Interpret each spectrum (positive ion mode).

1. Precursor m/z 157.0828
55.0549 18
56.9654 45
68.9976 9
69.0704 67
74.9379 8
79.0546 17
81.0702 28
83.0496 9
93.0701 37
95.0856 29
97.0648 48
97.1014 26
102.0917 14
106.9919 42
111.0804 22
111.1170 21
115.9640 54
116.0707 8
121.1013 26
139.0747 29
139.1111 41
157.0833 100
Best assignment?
Best ion formula, uncertain: C6H14NaO3+. A better scan would help confirm this. Some main peaks are unassigned, so the spectrum may be mixed. It comes off at 480 s.

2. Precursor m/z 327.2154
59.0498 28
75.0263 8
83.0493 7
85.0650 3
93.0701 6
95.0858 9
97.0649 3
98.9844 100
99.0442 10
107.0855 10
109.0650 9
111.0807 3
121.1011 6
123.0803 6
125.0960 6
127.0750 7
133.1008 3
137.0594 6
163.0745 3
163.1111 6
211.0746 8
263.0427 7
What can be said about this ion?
Best ion formula, uncertain: C18H31O5+. This ion alone may not settle the call. Some main peaks are unassigned, so the spectrum may be mixed. It comes off at 483 s.

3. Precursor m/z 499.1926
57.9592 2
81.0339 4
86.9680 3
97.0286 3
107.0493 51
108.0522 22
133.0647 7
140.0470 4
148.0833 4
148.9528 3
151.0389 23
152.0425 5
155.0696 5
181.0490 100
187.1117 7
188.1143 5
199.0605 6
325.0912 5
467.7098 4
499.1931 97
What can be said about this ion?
Best ion formula, uncertain: C25H32NaO9+. It comes off at 473 s.
Possible structures for C25H32O9 [M+Na]+ (probability): O=C(CCc1ccc(O)cc1)CC(CCc1ccc(O)cc1)OC1OC(CO)C(O)C(O)C1O 24% | none of these 76%
Peak assignments: 81.0339 C5H5O+ | 107.0493 C7H7O+ | 133.0647 C9H9O+ | 151.0389 C8H7O3+ | 155.0696 C8H11O3+ | 181.0490 C9H9O4+ | 187.1117 C13H15O+ | 199.0605 C9H11O5+ | 325.0912 C15H17O8+ (loss of C10H15NaO) | 499.1931 C25H32NaO9+ precursor

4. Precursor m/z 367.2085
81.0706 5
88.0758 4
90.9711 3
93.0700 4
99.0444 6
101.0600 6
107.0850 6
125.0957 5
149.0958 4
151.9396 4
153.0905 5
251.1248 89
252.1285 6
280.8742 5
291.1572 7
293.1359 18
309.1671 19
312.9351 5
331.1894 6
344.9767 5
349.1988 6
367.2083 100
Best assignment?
Likely formula C18H32O6 ([M+Na]+, ion C18H32NaO6+). It comes off at 476 s.
Peak assignments: 81.0706 C6H9+ | 93.0700 C7H9+ | 99.0444 C5H7O2+ | 101.0600 C5H9O2+ | 107.0850 C8H11+ | 125.0957 C8H13O+ | 149.0958 C10H13O+ | 153.0905 C9H13O2+ | 251.1248 C12H20NaO4+ (loss of C6H12O2) | 293.1359 C14H22NaO5+ (loss of C4H10O) | 309.1671 C15H26NaO5+ (loss of C3H6O) | 349.1988 C18H30NaO5+ (loss of H2O) | 367.2083 C18H32NaO6+ precursor

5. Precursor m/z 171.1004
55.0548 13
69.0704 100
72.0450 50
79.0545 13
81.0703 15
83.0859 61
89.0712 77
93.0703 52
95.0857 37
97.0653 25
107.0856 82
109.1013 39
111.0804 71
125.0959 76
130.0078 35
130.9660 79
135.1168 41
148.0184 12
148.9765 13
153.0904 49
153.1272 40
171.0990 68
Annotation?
Likely formula C9H14O3 ([M+H]+, ion C9H15O3+). A better scan would help confirm this. It comes off at 476 s.
Possible structures for C9H14O3 [M+H]+ (probability): 4-hydroxybut-2-enyl 2-methylbut-2-enoate, CC=C(C)C(=O)OCC=CCO 18% | Myrotheciumone A, CC1C2CC(=O)OC2CC1(C)O 4% | none of these 78%
Peak assignments: 55.0548 C4H7+ (loss of C5H8O3) | 69.0704 C5H9+ (loss of C4H6O3) | 79.0545 C6H7+ (loss of C3H8O3) | 81.0703 C6H9+ (loss of C3H6O3) | 83.0859 C6H11+ (loss of C3H4O3) | 93.0703 C7H9+ (loss of C2H6O3) | 95.0857 C7H11+ (loss of C2H4O3) | 97.0653 C6H9O+ (loss of C3H6O2) | 107.0856 C8H11+ (loss of CH2O2 + H2O) | 109.1013 C8H13+ (loss of CH2O3) | 111.0804 C7H11O+ (loss of C2H4O2) | 125.0959 C8H13O+ (loss of CH2O2) | 153.0904 C9H13O2+ (loss of H2O)

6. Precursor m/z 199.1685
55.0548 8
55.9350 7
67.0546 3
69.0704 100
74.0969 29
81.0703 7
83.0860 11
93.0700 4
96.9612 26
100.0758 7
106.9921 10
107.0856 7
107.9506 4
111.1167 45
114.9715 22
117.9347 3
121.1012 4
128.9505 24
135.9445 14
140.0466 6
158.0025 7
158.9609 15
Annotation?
Ion formula C12H23O2+; adduct and structure open. A better scan would help confirm this. It comes off at 478 s.
Peak assignments: 55.0548 C4H7+ (loss of C8H16O2) | 69.0704 C5H9+ (loss of C7H14O2) | 81.0703 C6H9+ (loss of C6H14O2) | 83.0860 C6H11+ (loss of C6H12O2) | 107.0856 C8H11+ (loss of C4H12O2) | 111.1167 C8H15+ (loss of C4H8O2)

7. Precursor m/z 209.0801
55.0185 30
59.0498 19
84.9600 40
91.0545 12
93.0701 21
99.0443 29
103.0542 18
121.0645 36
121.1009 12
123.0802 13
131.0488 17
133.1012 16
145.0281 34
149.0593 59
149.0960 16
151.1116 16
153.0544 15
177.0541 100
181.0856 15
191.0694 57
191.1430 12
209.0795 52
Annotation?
Ion formula C11H13O4+; adduct and structure open. A better scan would help confirm this. It comes off at 482 s.
Peak assignments: 55.0185 C3H3O+ (loss of C8H10O3) | 59.0498 C3H7O+ (loss of C8H6O3) | 91.0545 C7H7+ (loss of C4H6O4) | 93.0701 C7H9+ (loss of C4H4O4) | 99.0443 C5H7O2+ (loss of C6H6O2) | 103.0542 C8H7+ (loss of C3H6O4) | 121.0645 C8H9O+ (loss of C3H4O3) | 121.1009 C9H13+ (loss of C2O4) | 123.0802 C8H11O+ (loss of C3H2O3) | 131.0488 C9H7O+ (loss of C2H6O3) | 145.0281 C9H5O2+ (loss of C2H8O2) | 149.0593 C9H9O2+ (loss of C2H4O2) | 153.0544 C8H9O3+ (loss of C3H4O) | 177.0541 C10H9O3+ (loss of CH4O) | 181.0856 C10H13O3+ (loss of CO) | 191.0694 C11H11O3+ (loss of H2O) | 209.0795 C11H13O4+ precursor

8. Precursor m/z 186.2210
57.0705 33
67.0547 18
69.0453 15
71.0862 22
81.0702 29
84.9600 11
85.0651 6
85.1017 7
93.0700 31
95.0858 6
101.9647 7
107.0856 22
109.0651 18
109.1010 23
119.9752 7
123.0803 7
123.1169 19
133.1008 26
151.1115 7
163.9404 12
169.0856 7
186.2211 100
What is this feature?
Ion formula C12H28N+; adduct and structure open. It comes off at 478 s.

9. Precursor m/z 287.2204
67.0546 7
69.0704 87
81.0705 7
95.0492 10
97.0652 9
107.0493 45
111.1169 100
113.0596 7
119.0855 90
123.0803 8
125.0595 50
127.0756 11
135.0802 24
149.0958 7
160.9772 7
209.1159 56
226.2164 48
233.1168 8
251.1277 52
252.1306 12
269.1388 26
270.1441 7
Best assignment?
[M+H]+ of C16H30O4; best candidate, uncertain: 2,2,4-Trimethyl-1,3-pentadienol diisobutyrate, CC(C)C(=O)OCC(C)(C)C(OC(=O)C(C)C)C(C)C. It comes off at 475 s.
Possible structures for C16H30O4 [M+H]+ (probability): 2,2,4-Trimethyl-1,3-pentadienol diisobutyrate, CC(C)C(=O)OCC(C)(C)C(OC(=O)C(C)C)C(C)C 58% | CCC(CC)CC1(C)CC(CC)C(CC(=O)OC)OO1 7% | 2,4,4-trimethylpentane-1,3-diyl bis(2-methylpropanoate), CC(C)C(=O)OCC(C)C(OC(=O)C(C)C)C(C)(C)C 5% | none of these 30%
Peak assignments: 67.0546 C5H7+ | 69.0704 C5H9+ | 81.0705 C6H9+ | 95.0492 C6H7O+ (loss of C10H24O3) | 97.0652 C6H9O+ (loss of C10H22O3) | 107.0493 C7H7O+ (loss of C9H24O3) | 111.1169 C8H15+ (loss of C8H16O4) | 113.0596 C6H9O2+ (loss of C10H22O2) | 119.0855 C9H11+ (loss of C7H20O4) | 123.0803 C8H11O+ (loss of C8H20O3) | 125.0595 C7H9O2+ (loss of C9H22O2) | 127.0756 C7H11O2+ (loss of C9H20O2) | 135.0802 C9H11O+ (loss of C7H20O3) | 149.0958 C10H13O+ (loss of C6H18O3)

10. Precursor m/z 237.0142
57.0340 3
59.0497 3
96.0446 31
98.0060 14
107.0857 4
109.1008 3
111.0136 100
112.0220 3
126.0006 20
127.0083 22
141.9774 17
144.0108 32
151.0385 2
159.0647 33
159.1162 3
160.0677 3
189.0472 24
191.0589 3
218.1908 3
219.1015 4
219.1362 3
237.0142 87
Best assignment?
Best ion formula, uncertain: C10H9N2OS2+. It comes off at 477 s.
Possible structures for C10H8N2OS2 [M+H]+ (probability): 1-oxido-2-(pyridin-2-yldisulfanyl)pyridin-1-ium, [O-][n+]1ccccc1SSc1ccccn1 16% | 2-pyridin-2-ylsulfinylsulfanylpyridine, [O-][S+](Sc1ccccn1)c1ccccn1 7% | none of these 77%
Peak assignments: 96.0446 C5H6NO+ (loss of C5H3NS2) | 98.0060 C4H4NS+ (loss of C6H5NOS) | 111.0136 C5H5NS+• | 126.0006 C5H4NOS+ (loss of C5H5NS) | 127.0083 C5H5NOS+• | 141.9774 C5H4NS2+ (loss of C5H5NO) | 189.0472 C10H9N2S+ (loss of OS) | 237.0142 C10H9N2OS2+ precursor

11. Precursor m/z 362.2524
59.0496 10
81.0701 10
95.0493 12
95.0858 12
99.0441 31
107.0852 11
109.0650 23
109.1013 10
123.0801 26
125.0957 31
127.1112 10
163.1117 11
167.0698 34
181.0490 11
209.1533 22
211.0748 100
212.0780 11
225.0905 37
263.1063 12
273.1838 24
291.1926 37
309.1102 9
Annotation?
Likely formula C18H32O6 ([M+NH4]+, ion C18H36NO6+). A better scan would help confirm this. It comes off at 472 s.
Peak assignments: 59.0496 C3H7O+ | 81.0701 C6H9+ | 95.0493 C6H7O+ | 95.0858 C7H11+ | 99.0441 C5H7O2+ | 107.0852 C8H11+ | 109.0650 C7H9O+ | 109.1013 C8H13+ | 123.0801 C8H11O+ | 125.0957 C8H13O+ | 127.1112 C8H15O+ | 163.1117 C11H15O+ (loss of C7H21NO5) | 167.0698 C9H11O3+ (loss of C9H25NO3) | 181.0490 C9H9O4+ (loss of C9H27NO2) | 273.1838 C18H25O2+ (loss of H11NO4)

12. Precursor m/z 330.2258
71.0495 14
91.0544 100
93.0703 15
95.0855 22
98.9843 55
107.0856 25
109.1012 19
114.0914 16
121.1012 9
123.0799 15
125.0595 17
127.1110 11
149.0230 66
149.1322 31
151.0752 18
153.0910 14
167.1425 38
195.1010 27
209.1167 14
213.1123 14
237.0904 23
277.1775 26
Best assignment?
Best ion formula, uncertain: C17H32NO5+. The call may need more than this one scan. It comes off at 480 s.
Peak assignments: 71.0495 C4H7O+ | 91.0544 C7H7+ | 93.0703 C7H9+ | 95.0855 C7H11+ | 107.0856 C8H11+ | 109.1012 C8H13+ | 121.1012 C9H13+ | 123.0799 C8H11O+ | 125.0595 C7H9O2+ | 127.1110 C8H15O+ | 149.0230 C8H5O3+ (loss of C9H27NO2) | 149.1322 C11H17+ (loss of C6H15NO5) | 151.0752 C9H11O2+ (loss of C8H21NO3) | 153.0910 C9H13O2+ (loss of C8H19NO3) | 167.1425 C11H19O+ (loss of C6H13NO4) | 213.1123 C11H17O4+ (loss of C6H15NO)

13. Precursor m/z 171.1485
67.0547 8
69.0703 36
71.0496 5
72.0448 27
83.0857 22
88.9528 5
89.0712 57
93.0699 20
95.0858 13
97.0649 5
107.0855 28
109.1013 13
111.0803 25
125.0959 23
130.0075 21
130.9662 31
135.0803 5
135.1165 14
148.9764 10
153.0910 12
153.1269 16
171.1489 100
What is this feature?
Best ion formula, uncertain: C9H19N2O+. It comes off at 479 s.
Peak assignments: 67.0547 C5H7+ (loss of C4H12N2O) | 69.0703 C5H9+ (loss of C4H10N2O) | 71.0496 C4H7O+ (loss of C5H12N2) | 72.0448 C3H6NO+ (loss of C6H13N) | 83.0857 C6H11+ (loss of C3H8N2O) | 89.0712 C3H9N2O+ (loss of C6H10) | 93.0699 C7H9+ (loss of C2H10N2O) | 95.0858 C7H11+ (loss of C2H8N2O) | 97.0649 C6H9O+ (loss of C3H10N2) | 107.0855 C8H11+ (loss of CH8N2O) | 109.1013 C8H13+ (loss of CH6N2O) | 111.0803 C7H11O+ (loss of C2H8N2) | 125.0959 C8H13O+ (loss of CH6N2) | 171.1489 C9H19N2O+ precursor

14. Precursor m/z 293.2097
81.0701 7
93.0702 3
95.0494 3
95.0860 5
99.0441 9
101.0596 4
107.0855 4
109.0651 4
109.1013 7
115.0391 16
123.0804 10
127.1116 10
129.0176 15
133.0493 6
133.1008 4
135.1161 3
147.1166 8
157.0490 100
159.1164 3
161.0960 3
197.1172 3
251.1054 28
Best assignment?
Best ion formula, uncertain: C18H29O3+. A better scan would help confirm this. Some main peaks are unassigned, so the spectrum may be mixed. It comes off at 473 s.

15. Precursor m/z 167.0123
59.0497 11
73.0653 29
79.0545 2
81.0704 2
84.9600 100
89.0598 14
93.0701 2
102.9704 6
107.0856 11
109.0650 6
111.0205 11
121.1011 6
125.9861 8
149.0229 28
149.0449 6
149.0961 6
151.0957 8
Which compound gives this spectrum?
Likely inorganic or metal-containing ion. A better scan would help confirm this. It comes off at 476 s.

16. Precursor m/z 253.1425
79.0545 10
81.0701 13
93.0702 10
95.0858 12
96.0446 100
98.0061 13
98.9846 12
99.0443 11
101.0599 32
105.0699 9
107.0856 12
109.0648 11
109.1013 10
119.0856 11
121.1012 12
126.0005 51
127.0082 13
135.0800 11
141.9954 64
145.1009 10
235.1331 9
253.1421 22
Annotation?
Best ion formula, uncertain: C14H21O4+. Some main peaks are unassigned, so the spectrum may be mixed. It comes off at 476 s.

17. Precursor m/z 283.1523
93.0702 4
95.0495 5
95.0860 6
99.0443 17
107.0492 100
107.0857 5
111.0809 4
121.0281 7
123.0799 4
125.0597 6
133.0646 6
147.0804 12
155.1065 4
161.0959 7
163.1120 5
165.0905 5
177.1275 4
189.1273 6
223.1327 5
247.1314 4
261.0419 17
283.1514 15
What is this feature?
Likely formula C15H22O5 ([M+H]+, ion C15H23O5+). It comes off at 479 s.
Peak assignments: 95.0495 C6H7O+ (loss of C9H16O4) | 95.0860 C7H11+ (loss of C8H12O5) | 99.0443 C5H7O2+ (loss of C10H16O3) | 107.0492 C7H7O+ (loss of C8H16O4) | 107.0857 C8H11+ (loss of C7H12O5) | 121.0281 C7H5O2+ (loss of C8H18O3) | 125.0597 C7H9O2+ (loss of C8H14O3) | 133.0646 C9H9O+ (loss of C6H14O4) | 147.0804 C10H11O+ (loss of C5H12O4) | 161.0959 C11H13O+ (loss of C4H10O4) | 163.1120 C11H15O+ (loss of C4H8O4) | 165.0905 C10H13O2+ (loss of C5H10O3) | 177.1275 C12H17O+ (loss of C3H6O4) | 189.1273 C13H17O+ (loss of C2H6O4) | 223.1327 C13H19O3+ (loss of C2H4O2) | 247.1314 C15H19O3+ (loss of 2 H2O) | 283.1514 C15H23O5+ precursor

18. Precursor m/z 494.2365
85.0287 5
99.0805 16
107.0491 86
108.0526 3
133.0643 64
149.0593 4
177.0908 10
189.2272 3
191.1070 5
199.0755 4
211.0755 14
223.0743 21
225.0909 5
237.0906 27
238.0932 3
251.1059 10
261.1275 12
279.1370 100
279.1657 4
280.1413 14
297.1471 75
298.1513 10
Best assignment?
Likely formula C25H32O9 ([M+NH4]+, ion C25H36NO9+). It comes off at 479 s.
Possible structures for C25H32O9 [M+NH4]+ (probability): O=C(CCc1ccc(O)cc1)CC(CCc1ccc(O)cc1)OC1OC(CO)C(O)C(O)C1O 30% | none of these 70%
Peak assignments: 85.0287 C4H5O2+ | 99.0805 C6H11O+ | 107.0491 C7H7O+ | 133.0643 C9H9O+ | 177.0908 C11H13O2+ | 191.1070 C12H15O2+ | 211.0755 C14H11O2+ | 223.0743 C15H11O2+ | 225.0909 C15H13O2+ | 237.0906 C16H13O2+ | 251.1059 C17H15O2+ | 261.1275 C19H17O+ | 297.1471 C19H21O3+ (loss of C6H15NO6)

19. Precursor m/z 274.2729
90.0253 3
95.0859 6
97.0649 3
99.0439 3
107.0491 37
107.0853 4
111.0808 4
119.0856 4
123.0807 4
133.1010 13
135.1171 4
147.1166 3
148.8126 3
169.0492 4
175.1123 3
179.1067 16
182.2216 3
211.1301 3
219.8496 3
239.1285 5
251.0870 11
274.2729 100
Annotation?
Best ion formula, uncertain: C16H36NO2+. It comes off at 481 s.

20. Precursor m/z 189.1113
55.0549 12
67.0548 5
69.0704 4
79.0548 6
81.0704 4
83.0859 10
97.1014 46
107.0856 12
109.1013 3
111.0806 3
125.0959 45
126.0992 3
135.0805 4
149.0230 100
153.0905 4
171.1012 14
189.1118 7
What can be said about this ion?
[M+H]+ of C9H16O4; best candidate, uncertain: Azelaic acid, O=C(O)CCCCCCCC(=O)O. Likely class: Fatty Acyls. It comes off at 480 s.
Possible structures for C9H16O4 [M+H]+ (probability): Azelaic acid, O=C(O)CCCCCCCC(=O)O 64% | none of these 36%
Peak assignments: 55.0549 C4H7+ (loss of C5H10O4) | 67.0548 C5H7+ (loss of C4H10O4) | 69.0704 C5H9+ (loss of C4H8O4) | 79.0548 C6H7+ (loss of C3H10O4) | 81.0704 C6H9+ (loss of C3H8O4) | 83.0859 C6H11+ (loss of C3H6O4) | 97.1014 C7H13+ (loss of C2H4O4) | 107.0856 C8H11+ (loss of CH6O4) | 125.0959 C8H13O+ (loss of CH2O2 + H2O) | 135.0805 C9H11O+ (loss of 3 H2O) | 153.0905 C9H13O2+ (loss of 2 H2O) | 171.1012 C9H15O3+ (loss of H2O) | 189.1118 C9H17O4+ precursor

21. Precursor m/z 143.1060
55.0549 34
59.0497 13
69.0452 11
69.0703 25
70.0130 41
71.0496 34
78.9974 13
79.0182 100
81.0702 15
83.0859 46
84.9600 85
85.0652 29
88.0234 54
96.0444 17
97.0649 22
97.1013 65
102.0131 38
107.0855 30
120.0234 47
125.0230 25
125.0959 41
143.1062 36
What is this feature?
Likely formula C8H14O2 ([M+H]+, ion C8H15O2+). It comes off at 476 s.

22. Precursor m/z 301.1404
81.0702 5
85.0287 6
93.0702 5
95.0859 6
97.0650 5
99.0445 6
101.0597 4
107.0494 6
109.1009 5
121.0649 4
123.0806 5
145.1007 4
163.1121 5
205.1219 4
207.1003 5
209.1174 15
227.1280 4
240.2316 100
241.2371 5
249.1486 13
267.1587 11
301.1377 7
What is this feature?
Best ion formula, uncertain: C16H22NaO4+. A better scan would help confirm this. Some main peaks are unassigned, so the spectrum may be mixed. It comes off at 482 s.

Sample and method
The study covers: Bacteria, Fungi
MS platform: Q Exactive Plus
Sample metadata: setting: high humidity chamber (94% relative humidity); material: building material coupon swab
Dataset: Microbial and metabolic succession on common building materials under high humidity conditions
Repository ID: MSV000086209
